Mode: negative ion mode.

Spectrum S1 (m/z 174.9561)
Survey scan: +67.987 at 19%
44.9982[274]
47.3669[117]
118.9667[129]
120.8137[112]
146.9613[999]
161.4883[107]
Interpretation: Reads as inorganic or metal-containing ion. Confidence 0.80. RT = 53 s CE 30.

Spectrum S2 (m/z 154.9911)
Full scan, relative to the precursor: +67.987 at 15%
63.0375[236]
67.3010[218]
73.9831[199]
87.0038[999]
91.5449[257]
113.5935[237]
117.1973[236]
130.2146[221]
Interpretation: Best ion formula, uncertain: C7H4ClO2-. Some main peaks are unassigned, so the spectrum may be mixed. RT = 53 s CE 30.

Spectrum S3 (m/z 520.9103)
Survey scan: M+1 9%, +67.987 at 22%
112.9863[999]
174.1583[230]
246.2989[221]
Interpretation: Reads as inorganic or metal-containing ion. A better scan would help confirm this. Confidence 0.78. RT = 53 s CE 30.

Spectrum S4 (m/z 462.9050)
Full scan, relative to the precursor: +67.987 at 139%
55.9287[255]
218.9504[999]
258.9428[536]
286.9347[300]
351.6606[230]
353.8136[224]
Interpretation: Reads as inorganic or metal-containing ion. Confidence 0.80. RT = 53 s CE 30.

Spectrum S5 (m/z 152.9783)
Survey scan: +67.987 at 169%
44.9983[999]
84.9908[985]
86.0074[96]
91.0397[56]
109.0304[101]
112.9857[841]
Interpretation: Likely salt cluster ion: C2HO3F3Na-. Confidence 0.96. RT = 53 s CE 30.

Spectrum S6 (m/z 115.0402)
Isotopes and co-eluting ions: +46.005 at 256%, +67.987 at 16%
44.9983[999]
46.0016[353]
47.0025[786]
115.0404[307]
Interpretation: Composition C5H7O3-; not identified further. RT = 53 s CE 30.

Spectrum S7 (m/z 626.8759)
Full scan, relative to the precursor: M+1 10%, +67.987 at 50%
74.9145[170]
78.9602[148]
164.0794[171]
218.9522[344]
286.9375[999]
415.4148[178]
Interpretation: Reads as inorganic or metal-containing ion. Confidence 0.65. RT = 54 s CE 30.

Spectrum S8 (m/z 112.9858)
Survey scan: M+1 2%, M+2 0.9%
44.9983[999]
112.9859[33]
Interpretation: Best ion formula, uncertain: C2F3O2-. Some main peaks are unassigned, so the spectrum may be mixed. RT = 54 s CE 30.

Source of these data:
Mass spectrometer: Thermo Orbitrap Exploris 120
Preparation in this study: Milk culture extracted with methanol and methyl tert-butyl ether, filtered 0.22 um; reversed-phase UHPLC (HSS T3) on Orbitrap, full scan m/z 70-1050, positive and negative ESI; Compound Discoverer.
Treatment: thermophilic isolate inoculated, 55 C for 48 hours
Method: negative ion mode
Strain: isolate ER1
Material: sterilized milk culture
Group: thermophile
Title: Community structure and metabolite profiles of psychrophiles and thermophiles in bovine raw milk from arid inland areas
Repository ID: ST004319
